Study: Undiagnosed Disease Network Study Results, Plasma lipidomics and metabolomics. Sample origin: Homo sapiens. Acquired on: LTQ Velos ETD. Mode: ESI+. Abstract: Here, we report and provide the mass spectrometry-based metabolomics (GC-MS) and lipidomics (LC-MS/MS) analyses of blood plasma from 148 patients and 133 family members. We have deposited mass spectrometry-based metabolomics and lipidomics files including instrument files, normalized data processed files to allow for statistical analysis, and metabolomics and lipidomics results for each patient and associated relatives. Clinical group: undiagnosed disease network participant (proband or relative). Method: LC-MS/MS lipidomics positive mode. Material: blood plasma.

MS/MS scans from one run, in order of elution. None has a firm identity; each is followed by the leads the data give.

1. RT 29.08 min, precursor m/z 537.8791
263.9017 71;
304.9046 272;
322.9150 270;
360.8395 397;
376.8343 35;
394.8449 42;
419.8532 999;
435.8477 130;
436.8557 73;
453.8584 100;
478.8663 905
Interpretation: Likely inorganic or metal-containing ion.

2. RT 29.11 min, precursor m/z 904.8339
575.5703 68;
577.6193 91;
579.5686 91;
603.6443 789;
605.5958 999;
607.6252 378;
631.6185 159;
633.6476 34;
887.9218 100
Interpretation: Ion formula probably C57H110NO6+.
Peaks: m/z 579.5686 C38H75O3+; m/z 603.6443 C42H83O+

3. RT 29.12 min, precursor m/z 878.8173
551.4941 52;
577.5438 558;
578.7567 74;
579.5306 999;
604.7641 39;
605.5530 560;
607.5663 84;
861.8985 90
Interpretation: Composition C55H108NO6+; not identified further. Likely class: Glycerolipids.
Peaks: m/z 605.5530 C39H73O4+; m/z 607.5663 C39H75O4+

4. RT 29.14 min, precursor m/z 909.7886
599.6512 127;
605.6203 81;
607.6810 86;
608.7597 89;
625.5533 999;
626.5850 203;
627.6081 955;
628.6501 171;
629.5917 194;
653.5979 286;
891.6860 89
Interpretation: Likely formula C57H106O6 ([M+Na]+, ion C57H106NaO6+). Likely class: Glycerolipids. A better scan would help confirm this.
Peaks: m/z 599.6512 C43H83+

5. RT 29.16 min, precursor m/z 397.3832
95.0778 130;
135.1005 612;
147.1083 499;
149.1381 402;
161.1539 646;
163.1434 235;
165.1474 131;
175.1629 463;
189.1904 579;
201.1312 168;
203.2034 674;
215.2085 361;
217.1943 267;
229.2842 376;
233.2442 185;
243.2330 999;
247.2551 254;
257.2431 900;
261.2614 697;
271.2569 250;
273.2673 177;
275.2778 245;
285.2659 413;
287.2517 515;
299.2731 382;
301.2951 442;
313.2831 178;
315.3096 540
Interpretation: Ion formula probably C29H49+. Some main peaks are unassigned, so the spectrum may be mixed.

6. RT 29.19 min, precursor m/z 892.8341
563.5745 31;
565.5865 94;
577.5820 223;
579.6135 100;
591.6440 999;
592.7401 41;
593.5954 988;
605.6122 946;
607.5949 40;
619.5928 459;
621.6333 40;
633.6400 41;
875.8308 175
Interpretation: Ion formula probably C56H110NO6+. A better scan would help confirm this.
Peaks: m/z 591.6440 C41H83O+

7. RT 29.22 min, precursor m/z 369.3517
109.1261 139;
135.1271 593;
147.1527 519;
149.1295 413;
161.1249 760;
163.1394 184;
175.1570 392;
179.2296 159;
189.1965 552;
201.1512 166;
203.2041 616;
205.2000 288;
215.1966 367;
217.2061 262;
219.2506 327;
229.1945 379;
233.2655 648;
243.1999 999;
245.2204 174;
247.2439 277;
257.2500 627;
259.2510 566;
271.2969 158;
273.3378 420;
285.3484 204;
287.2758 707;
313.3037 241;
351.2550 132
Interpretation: Composition C27H45+; not identified further. A better scan would help confirm this. Some main peaks are unassigned, so the spectrum may be mixed.

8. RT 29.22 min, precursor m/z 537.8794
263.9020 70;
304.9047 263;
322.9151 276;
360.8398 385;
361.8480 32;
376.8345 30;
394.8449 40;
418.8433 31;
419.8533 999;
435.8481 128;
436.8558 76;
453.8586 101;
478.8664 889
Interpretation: Likely inorganic or metal-containing ion.

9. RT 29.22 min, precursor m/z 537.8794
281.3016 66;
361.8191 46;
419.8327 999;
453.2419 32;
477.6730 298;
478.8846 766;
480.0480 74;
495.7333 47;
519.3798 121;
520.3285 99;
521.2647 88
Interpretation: Likely inorganic or metal-containing ion. A better scan would help confirm this.

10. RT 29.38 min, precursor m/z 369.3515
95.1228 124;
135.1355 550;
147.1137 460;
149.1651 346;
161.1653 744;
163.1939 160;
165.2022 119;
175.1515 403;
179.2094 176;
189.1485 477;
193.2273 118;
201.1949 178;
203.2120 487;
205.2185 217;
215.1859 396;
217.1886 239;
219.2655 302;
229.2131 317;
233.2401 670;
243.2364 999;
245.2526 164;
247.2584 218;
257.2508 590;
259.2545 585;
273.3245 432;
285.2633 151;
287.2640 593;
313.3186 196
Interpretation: Composition C27H45+; not identified further. A better scan would help confirm this. Some main peaks are unassigned, so the spectrum may be mixed.

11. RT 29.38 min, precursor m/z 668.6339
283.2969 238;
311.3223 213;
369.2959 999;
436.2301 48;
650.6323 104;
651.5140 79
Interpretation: Composition C45H82NO2+; not identified further. A better scan would help confirm this. Some main peaks are unassigned, so the spectrum may be mixed.

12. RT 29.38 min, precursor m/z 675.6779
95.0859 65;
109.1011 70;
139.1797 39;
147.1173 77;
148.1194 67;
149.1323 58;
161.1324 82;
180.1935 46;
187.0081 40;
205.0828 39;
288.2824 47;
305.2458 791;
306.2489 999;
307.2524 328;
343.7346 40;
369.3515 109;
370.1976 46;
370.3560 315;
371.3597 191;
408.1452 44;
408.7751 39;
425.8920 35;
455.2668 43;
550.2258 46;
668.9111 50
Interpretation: Fragments with one fitting formula: 161.1324 C12H17+, 149.1323 C11H17+, 147.1173 C11H15+, 109.1011 C8H13+, 95.0859 C7H11+.

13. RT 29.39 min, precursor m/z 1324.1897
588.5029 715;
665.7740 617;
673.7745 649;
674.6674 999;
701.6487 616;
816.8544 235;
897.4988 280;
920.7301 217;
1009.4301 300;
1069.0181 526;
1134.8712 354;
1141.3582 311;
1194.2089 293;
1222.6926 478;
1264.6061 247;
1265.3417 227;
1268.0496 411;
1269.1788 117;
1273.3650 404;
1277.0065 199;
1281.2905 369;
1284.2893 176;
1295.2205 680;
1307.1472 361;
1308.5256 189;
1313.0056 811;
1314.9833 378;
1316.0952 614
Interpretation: Composition C90H156NaO4+; not identified further. Another ion of the same compound would help confirm this. Some main peaks are unassigned, so the spectrum may be mixed.

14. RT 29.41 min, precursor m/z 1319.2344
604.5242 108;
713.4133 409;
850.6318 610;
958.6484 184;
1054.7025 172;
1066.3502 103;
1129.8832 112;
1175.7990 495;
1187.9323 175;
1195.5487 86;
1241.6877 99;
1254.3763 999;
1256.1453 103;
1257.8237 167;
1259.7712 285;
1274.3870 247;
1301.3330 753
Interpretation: Ion formula probably C90H160NO4+. Another ion of the same compound would help confirm this. Some main peaks are unassigned, so the spectrum may be mixed.

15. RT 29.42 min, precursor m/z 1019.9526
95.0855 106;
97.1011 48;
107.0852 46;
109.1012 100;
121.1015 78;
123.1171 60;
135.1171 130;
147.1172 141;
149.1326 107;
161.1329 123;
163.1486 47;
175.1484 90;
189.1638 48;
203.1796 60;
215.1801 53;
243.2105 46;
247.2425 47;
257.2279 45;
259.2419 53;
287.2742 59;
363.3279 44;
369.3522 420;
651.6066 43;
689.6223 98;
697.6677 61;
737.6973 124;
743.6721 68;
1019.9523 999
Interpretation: Likely formula C72H122O2 ([M+H]+, ion C72H123O2+). A better scan would help confirm this.
Peaks: m/z 95.0855 C7H11+; m/z 97.1011 C7H13+; m/z 107.0852 C8H11+; m/z 109.1012 C8H13+; m/z 121.1015 C9H13+; m/z 123.1171 C9H15+; m/z 135.1171 C10H15+; m/z 147.1172 C11H15+; m/z 149.1326 C11H17+; m/z 161.1329 C12H17+; m/z 163.1486 C12H19+; m/z 175.1484 C13H19+; m/z 189.1638 C14H21+; m/z 203.1796 C15H23+; m/z 215.1801 C16H23+; m/z 243.2105 C18H27+; m/z 247.2425 C18H31+; m/z 257.2279 C19H29+; m/z 259.2419 C19H31+; m/z 287.2742 C21H35+; m/z 363.3279 C24H43O2+; m/z 369.3522 C27H45+; m/z 651.6066 C45H79O2+; m/z 689.6223 C48H81O2+; m/z 697.6677 C51H85+; m/z 737.6973 C54H89+; m/z 743.6721 C52H87O2+; m/z 1019.9523 C72H123O2+ precursor
Structure candidates for C72H122O2 [M+H]+, most likely first: CC(C)CCCC(C)C1CCC2C3CC=C4CC(CCCCCCCCC=CCCCCCCCC(=O)OC5CCC6(C)C(=CCC7C6CCC6(C)C(C(C)CCCC(C)C)CCC76)C5)CCC4(C)C3CCC12C: 0.25; something else: 0.75

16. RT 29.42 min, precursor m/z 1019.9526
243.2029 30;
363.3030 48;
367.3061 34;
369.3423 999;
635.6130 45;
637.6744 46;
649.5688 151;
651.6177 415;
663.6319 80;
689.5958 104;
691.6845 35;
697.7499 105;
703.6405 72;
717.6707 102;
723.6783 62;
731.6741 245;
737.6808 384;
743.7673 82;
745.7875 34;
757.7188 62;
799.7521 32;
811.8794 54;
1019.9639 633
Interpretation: Ion formula probably C72H123O2+. A better scan would help confirm this. Some main peaks are unassigned, so the spectrum may be mixed.

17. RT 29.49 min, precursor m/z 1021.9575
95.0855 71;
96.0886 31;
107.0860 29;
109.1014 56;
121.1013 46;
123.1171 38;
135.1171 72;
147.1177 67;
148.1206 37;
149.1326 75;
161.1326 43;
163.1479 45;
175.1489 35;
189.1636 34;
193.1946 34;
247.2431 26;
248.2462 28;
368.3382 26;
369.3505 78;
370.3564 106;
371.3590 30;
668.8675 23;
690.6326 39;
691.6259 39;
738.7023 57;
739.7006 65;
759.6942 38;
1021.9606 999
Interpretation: Ion formula probably C72H123O2+. The selected precursor is its M+2 isotope peak.

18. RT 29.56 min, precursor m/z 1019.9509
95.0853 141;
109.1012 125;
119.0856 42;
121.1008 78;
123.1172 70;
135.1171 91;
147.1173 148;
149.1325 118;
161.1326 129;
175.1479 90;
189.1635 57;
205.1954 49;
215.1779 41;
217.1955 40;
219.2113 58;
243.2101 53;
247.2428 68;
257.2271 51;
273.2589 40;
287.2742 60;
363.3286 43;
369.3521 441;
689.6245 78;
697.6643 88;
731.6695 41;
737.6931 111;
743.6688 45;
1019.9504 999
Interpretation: Likely formula C72H122O2 ([M+H]+, ion C72H123O2+). A better scan would help confirm this.
Peaks: m/z 95.0853 C7H11+; m/z 109.1012 C8H13+; m/z 119.0856 C9H11+; m/z 121.1008 C9H13+; m/z 123.1172 C9H15+; m/z 135.1171 C10H15+; m/z 147.1173 C11H15+; m/z 149.1325 C11H17+; m/z 161.1326 C12H17+; m/z 175.1479 C13H19+; m/z 189.1635 C14H21+; m/z 205.1954 C15H25+; m/z 217.1955 C16H25+; m/z 219.2113 C16H27+; m/z 243.2101 C18H27+; m/z 247.2428 C18H31+; m/z 257.2271 C19H29+; m/z 273.2589 C20H33+; m/z 287.2742 C21H35+; m/z 369.3521 C27H45+; m/z 689.6245 C48H81O2+; m/z 697.6643 C51H85+; m/z 731.6695 C51H87O2+; m/z 737.6931 C54H89+; m/z 743.6688 C52H87O2+; m/z 1019.9504 C72H123O2+ precursor
Structure candidates for C72H122O2 [M+H]+, most likely first: CC(C)CCCC(C)C1CCC2C3CC=C4CC(CCCCCCCCC=CCCCCCCCC(=O)OC5CCC6(C)C(=CCC7C6CCC6(C)C(C(C)CCCC(C)C)CCC76)C5)CCC4(C)C3CCC12C: 0.25; something else: 0.75

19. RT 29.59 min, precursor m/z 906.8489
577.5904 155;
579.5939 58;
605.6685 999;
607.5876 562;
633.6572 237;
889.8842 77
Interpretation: Ion formula probably C57H112NO6+. A better scan would help confirm this.
